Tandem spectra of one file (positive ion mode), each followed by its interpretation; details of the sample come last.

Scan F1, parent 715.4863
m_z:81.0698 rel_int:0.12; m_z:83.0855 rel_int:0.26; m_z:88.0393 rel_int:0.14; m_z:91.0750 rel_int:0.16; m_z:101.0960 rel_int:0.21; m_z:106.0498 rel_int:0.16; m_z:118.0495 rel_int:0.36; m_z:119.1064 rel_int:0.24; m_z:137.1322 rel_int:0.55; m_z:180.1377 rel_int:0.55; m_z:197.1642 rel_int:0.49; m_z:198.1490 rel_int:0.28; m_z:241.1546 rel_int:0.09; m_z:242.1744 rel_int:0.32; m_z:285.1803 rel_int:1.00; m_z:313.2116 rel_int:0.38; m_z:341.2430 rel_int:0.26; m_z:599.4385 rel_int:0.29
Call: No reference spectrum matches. Formula: undetermined. Small ions: 137.1322 C10H17+, 119.1064 C6H15O2+, 118.0495 C4H8NO3+, 106.0498 C3H8NO3+, 101.0960 C6H13O+, 91.0750 C4H11O2+, 88.0393 C3H6NO2+, 83.0855 C6H11+, 81.0698 C6H9+. It comes off at 307 s.

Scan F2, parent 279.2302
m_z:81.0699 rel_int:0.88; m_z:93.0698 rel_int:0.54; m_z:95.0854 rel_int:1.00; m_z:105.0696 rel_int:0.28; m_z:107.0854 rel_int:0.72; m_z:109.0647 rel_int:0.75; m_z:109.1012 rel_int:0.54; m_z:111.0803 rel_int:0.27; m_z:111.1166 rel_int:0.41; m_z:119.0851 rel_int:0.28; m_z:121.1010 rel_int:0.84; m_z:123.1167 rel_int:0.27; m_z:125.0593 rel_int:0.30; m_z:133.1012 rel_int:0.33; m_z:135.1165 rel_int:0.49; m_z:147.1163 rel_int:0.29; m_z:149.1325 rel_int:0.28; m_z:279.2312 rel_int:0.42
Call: Ion formula C18H31O2+; adduct and structure open. This scan alone may not settle the call. It comes off at 300 s.
Annotated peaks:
m/z 279.2312 precursor
m/z 149.1325 C11H17+
m/z 147.1163 C11H15+
m/z 135.1165 C10H15+
m/z 133.1012 C10H13+
m/z 125.0593 C7H9O2+
m/z 123.1167 C9H15+
m/z 121.1010 C9H13+
m/z 119.0851 C9H11+
m/z 111.1166 C8H15+
m/z 111.0803 C7H11O+
m/z 109.1012 C8H13+
m/z 109.0647 C7H9O+
m/z 107.0854 C8H11+
m/z 105.0696 C8H9+
m/z 95.0854 C7H11+
m/z 93.0698 C7H9+
m/z 81.0699 C6H9+

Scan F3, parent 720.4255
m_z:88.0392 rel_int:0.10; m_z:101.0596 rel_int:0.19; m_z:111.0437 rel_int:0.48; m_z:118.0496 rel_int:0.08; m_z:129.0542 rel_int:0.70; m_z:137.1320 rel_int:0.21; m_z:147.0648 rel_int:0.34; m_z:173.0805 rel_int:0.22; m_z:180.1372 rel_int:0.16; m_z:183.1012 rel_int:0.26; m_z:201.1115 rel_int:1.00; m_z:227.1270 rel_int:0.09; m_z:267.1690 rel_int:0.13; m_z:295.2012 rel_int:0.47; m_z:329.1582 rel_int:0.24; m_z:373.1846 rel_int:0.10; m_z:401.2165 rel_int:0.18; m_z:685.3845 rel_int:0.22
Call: Ion formula probably C34H62N3O13+. It comes off at 304 s.
Annotated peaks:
m/z 401.2165 C20H33O8+
m/z 373.1846 C18H29O8+
m/z 329.1582 C16H25O7+
m/z 295.2012 C16H27N2O3+
m/z 267.1690 C14H23N2O3+
m/z 227.1270 C12H19O4+
m/z 201.1115 C10H17O4+
m/z 183.1012 C10H15O3+
m/z 180.1372 C11H18NO+
m/z 173.0805 C8H13O4+
m/z 147.0648 C6H11O4+
m/z 137.1320 C10H17+
m/z 129.0542 C6H9O3+
m/z 118.0496 C4H8NO3+
m/z 111.0437 C6H7O2+
m/z 101.0596 C5H9O2+
m/z 88.0392 C3H6NO2+

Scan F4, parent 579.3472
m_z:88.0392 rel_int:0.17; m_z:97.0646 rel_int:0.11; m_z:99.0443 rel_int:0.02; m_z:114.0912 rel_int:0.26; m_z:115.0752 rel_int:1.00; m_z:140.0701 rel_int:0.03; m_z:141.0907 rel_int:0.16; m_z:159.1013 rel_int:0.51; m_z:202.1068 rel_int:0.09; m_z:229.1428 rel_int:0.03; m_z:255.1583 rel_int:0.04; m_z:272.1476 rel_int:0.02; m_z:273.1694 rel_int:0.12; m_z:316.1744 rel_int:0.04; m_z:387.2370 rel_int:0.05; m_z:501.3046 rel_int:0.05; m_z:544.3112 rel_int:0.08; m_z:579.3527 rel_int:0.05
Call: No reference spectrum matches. Formula candidates: C27H51N2O11+ 0.20. Small ions: 159.1013 C8H15O3+, 141.0907 C8H13O2+, 115.0752 C6H11O2+, 114.0912 C6H12NO+, 97.0646 C6H9O+, 88.0392 C3H6NO2+. It comes off at 300 s.

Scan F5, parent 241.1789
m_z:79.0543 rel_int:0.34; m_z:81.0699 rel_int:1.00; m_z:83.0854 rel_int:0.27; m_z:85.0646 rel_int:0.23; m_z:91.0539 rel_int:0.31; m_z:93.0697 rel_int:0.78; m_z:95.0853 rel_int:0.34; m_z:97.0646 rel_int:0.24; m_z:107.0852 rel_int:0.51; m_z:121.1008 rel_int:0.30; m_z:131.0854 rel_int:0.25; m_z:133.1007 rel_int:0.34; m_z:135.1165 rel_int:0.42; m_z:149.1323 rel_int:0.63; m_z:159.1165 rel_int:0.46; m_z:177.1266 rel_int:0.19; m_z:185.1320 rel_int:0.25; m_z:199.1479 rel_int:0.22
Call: Tentatively the lipid FA 12:2;O ethyl ester (C14H24O3, [M+H]+). It comes off at 305 s.
Annotated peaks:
m/z 177.1266 C12H17O+ (C2H8O2 lost)
m/z 159.1165 C12H15+ (C2H10O3 lost)
m/z 149.1323 C11H17+ (C3H8O3 lost)
m/z 135.1165 C10H15+
m/z 131.0854 C10H11+
m/z 121.1008 C9H13+
m/z 107.0852 C8H11+
m/z 97.0646 C6H9O+
m/z 95.0853 C7H11+
m/z 93.0697 C7H9+
m/z 91.0539 C7H7+
m/z 85.0646 C5H9O+
m/z 83.0854 C6H11+
m/z 81.0699 C6H9+
m/z 79.0543 C6H7+

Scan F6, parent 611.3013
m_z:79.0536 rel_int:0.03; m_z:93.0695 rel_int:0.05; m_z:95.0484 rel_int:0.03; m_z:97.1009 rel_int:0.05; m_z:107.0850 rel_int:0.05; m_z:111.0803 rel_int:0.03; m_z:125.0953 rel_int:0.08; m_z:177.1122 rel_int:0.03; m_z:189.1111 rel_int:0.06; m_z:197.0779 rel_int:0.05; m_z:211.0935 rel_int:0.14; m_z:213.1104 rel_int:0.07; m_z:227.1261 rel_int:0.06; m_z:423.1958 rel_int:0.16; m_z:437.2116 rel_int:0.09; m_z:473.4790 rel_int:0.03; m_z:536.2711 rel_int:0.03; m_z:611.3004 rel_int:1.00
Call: Ion formula probably C29H48NaO12+. It comes off at 303 s.
Annotated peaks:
m/z 611.3004 precursor
m/z 211.0935 C9H16NaO4+
m/z 197.0779 C8H14NaO4+
m/z 189.1111 C9H17O4+
m/z 177.1122 C8H17O4+
m/z 125.0953 C8H13O+
m/z 111.0803 C7H11O+
m/z 107.0850 C8H11+
m/z 97.1009 C7H13+
m/z 95.0484 C6H7O+
m/z 93.0695 C7H9+
m/z 79.0536 C6H7+

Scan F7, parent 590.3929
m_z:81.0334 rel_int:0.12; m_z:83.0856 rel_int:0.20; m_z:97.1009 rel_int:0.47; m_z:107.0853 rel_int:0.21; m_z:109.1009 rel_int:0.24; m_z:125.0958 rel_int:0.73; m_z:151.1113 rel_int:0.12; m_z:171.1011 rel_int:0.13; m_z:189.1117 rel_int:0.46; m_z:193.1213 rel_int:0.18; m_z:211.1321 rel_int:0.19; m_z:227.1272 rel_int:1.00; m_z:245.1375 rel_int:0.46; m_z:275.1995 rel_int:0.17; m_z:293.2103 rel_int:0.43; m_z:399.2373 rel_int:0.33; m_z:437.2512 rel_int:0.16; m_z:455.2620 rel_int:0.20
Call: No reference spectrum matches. Formula: undetermined. Small ions: 171.1011 C9H15O3+, 151.1113 C10H15O+, 125.0958 C8H13O+, 109.1009 C8H13+, 107.0853 C8H11+, 97.1009 C7H13+, 83.0856 C6H11+, 81.0334 C5H5O+. It comes off at 305 s.

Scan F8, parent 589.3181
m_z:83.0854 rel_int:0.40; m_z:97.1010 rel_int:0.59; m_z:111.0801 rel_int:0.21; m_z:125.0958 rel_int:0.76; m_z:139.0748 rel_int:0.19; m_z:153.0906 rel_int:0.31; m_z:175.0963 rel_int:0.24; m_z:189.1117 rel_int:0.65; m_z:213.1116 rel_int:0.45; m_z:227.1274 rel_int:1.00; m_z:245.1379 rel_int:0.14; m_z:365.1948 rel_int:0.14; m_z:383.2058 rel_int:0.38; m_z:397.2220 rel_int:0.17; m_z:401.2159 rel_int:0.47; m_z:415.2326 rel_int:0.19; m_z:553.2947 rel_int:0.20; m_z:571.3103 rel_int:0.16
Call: Ion formula probably C29H49O12+. It comes off at 303 s.
Annotated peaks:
m/z 571.3103 C29H47O11+ (H2O lost)
m/z 415.2326 C21H35O8+
m/z 401.2159 C20H33O8+
m/z 397.2220 C21H33O7+
m/z 383.2058 C20H31O7+
m/z 365.1948 C20H29O6+
m/z 245.1379 C12H21O5+
m/z 227.1274 C12H19O4+
m/z 213.1116 C11H17O4+
m/z 189.1117 C9H17O4+
m/z 175.0963 C8H15O4+
m/z 153.0906 C9H13O2+
m/z 139.0748 C8H11O2+
m/z 125.0958 C8H13O+
m/z 111.0801 C7H11O+
m/z 97.1010 C7H13+
m/z 83.0854 C6H11+

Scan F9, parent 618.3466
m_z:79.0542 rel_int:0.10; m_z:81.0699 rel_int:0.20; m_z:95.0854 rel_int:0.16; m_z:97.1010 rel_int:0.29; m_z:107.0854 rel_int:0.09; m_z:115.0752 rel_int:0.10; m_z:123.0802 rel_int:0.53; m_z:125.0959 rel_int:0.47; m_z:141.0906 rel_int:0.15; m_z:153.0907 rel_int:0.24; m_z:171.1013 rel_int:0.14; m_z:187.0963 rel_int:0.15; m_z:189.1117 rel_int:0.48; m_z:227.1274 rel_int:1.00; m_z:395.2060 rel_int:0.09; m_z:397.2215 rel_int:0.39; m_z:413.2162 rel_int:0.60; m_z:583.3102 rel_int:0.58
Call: Ion formula probably C30H52NO12+. This ion alone may not settle the call. It comes off at 306 s.
Annotated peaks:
m/z 583.3102 C30H47O11+ (H2O + NH3 lost)
m/z 413.2162 C21H33O8+
m/z 397.2215 C21H33O7+
m/z 395.2060 C21H31O7+
m/z 227.1274 C12H19O4+
m/z 189.1117 C9H17O4+
m/z 187.0963 C9H15O4+
m/z 171.1013 C9H15O3+
m/z 153.0907 C9H13O2+
m/z 141.0906 C8H13O2+
m/z 125.0959 C8H13O+
m/z 123.0802 C8H11O+
m/z 115.0752 C6H11O2+
m/z 107.0854 C8H11+
m/z 97.1010 C7H13+
m/z 95.0854 C7H11+
m/z 81.0699 C6H9+
m/z 79.0542 C6H7+

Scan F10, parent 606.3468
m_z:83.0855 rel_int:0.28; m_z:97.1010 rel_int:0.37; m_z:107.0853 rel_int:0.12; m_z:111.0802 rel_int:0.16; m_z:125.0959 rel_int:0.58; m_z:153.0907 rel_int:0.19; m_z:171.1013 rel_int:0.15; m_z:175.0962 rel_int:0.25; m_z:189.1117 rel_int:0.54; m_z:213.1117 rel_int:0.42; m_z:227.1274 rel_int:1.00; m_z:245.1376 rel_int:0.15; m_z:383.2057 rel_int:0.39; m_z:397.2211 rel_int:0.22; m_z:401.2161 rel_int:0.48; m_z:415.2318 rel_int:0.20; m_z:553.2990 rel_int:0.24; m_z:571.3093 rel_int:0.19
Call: Ion formula probably C29H52NO12+. It comes off at 302 s.
Annotated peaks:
m/z 571.3093 C29H47O11+ (H2O + NH3 lost)
m/z 553.2990 C29H45O10+ (2 H2O + NH3 lost)
m/z 415.2318 C21H35O8+
m/z 401.2161 C20H33O8+
m/z 397.2211 C21H33O7+
m/z 383.2057 C20H31O7+
m/z 245.1376 C12H21O5+
m/z 227.1274 C12H19O4+
m/z 213.1117 C11H17O4+
m/z 189.1117 C9H17O4+
m/z 175.0962 C8H15O4+
m/z 171.1013 C9H15O3+
m/z 153.0907 C9H13O2+
m/z 125.0959 C8H13O+
m/z 111.0802 C7H11O+
m/z 107.0853 C8H11+
m/z 97.1010 C7H13+
m/z 83.0855 C6H11+

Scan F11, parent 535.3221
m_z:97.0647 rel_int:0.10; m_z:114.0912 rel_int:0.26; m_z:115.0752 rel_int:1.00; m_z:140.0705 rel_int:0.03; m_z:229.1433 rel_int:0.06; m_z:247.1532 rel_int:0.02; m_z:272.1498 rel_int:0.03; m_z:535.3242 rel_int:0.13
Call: Ion formula probably C28H48NaO8+. This scan alone may not settle the call. It comes off at 299 s.
Annotated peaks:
m/z 535.3242 precursor
m/z 229.1433 C12H21O4+
m/z 115.0752 C6H11O2+
m/z 97.0647 C6H9O+

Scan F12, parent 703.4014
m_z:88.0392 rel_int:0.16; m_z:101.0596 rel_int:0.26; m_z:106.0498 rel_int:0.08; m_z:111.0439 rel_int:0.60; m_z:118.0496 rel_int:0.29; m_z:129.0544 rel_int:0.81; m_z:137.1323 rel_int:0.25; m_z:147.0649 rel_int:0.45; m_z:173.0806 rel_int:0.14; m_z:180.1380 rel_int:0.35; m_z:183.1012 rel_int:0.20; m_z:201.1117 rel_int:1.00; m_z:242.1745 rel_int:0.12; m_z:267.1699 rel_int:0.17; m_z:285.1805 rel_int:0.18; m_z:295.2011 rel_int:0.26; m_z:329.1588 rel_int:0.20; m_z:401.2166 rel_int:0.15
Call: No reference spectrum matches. Formula candidates: C34H59N2O13+ 0.21. Small ions: 173.0806 C8H13O4+, 147.0649 C6H11O4+, 137.1323 C10H17+, 129.0544 C6H9O3+, 118.0496 C4H8NO3+, 111.0439 C6H7O2+, 106.0498 C3H8NO3+, 101.0596 C5H9O2+, 88.0392 C3H6NO2+. It comes off at 298 s.

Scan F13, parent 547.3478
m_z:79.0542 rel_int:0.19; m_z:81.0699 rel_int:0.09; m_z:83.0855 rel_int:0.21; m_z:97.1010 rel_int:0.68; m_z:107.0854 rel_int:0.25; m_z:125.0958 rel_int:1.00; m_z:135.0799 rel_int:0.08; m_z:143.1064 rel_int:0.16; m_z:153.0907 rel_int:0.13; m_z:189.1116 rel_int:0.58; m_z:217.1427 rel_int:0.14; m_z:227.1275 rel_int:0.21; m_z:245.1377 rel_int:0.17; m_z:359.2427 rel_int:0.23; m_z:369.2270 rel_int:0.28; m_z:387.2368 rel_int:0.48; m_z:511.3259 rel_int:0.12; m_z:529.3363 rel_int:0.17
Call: C28H51O10+; most likely C28H50O10 as [M+H]+. No structure assigned. It comes off at 302 s.
Annotated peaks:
m/z 529.3363 C28H49O9+ (H2O lost)
m/z 511.3259 C28H47O8+ (2 H2O lost)
m/z 387.2368 C20H35O7+
m/z 369.2270 C20H33O6+
m/z 359.2427 C19H35O6+
m/z 245.1377 C12H21O5+
m/z 227.1275 C12H19O4+
m/z 217.1427 C11H21O4+
m/z 189.1116 C9H17O4+
m/z 153.0907 C9H13O2+
m/z 143.1064 C8H15O2+
m/z 135.0799 C9H11O+
m/z 125.0958 C8H13O+
m/z 107.0854 C8H11+
m/z 97.1010 C7H13+
m/z 83.0855 C6H11+
m/z 81.0699 C6H9+
m/z 79.0542 C6H7+

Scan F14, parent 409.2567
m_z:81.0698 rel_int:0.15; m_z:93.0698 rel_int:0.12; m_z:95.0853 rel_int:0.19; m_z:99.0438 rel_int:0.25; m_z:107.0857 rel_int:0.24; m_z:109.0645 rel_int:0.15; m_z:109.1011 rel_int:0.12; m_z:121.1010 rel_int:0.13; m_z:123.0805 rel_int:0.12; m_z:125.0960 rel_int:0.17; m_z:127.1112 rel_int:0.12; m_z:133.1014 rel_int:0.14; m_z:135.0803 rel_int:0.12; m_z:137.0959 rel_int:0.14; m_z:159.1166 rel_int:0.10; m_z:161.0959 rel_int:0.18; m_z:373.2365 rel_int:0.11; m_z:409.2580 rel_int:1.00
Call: Ion formula C23H37O6+; adduct and structure open. This scan alone may not settle the call. It comes off at 301 s.
Annotated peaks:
m/z 409.2580 precursor
m/z 373.2365 C23H33O4+ (2 H2O lost)
m/z 161.0959 C11H13O+
m/z 159.1166 C12H15+
m/z 137.0959 C9H13O+
m/z 135.0803 C9H11O+
m/z 133.1014 C10H13+
m/z 127.1112 C8H15O+
m/z 125.0960 C8H13O+
m/z 123.0805 C8H11O+
m/z 121.1010 C9H13+
m/z 109.1011 C8H13+
m/z 109.0645 C7H9O+
m/z 107.0857 C8H11+
m/z 99.0438 C5H7O2+
m/z 95.0853 C7H11+
m/z 93.0698 C7H9+
m/z 81.0698 C6H9+

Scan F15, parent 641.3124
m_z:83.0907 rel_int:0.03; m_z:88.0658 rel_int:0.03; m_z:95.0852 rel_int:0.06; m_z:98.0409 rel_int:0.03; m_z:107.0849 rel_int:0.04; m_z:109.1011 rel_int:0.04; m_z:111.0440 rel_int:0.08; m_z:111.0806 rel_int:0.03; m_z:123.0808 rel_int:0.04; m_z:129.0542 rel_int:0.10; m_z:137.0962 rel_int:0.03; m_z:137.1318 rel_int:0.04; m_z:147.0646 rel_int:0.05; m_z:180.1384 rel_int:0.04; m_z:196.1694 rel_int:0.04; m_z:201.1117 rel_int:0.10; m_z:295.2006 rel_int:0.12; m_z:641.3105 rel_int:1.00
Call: C30H50NaO13+; most likely C30H50O13 as [M+Na]+. No structure assigned. This ion alone may not settle the call. It comes off at 298 s.
Annotated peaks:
m/z 641.3105 precursor
m/z 201.1117 C10H17O4+
m/z 147.0646 C6H11O4+
m/z 137.1318 C10H17+
m/z 137.0962 C9H13O+
m/z 129.0542 C6H9O3+
m/z 123.0808 C8H11O+
m/z 111.0806 C7H11O+
m/z 111.0440 C6H7O2+
m/z 109.1011 C8H13+
m/z 107.0849 C8H11+
m/z 95.0852 C7H11+

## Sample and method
Organism listed for the study: Homo sapiens
Mass spectrometer: Q Exactive
This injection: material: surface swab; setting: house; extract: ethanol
Data set: Homechem LCMS data
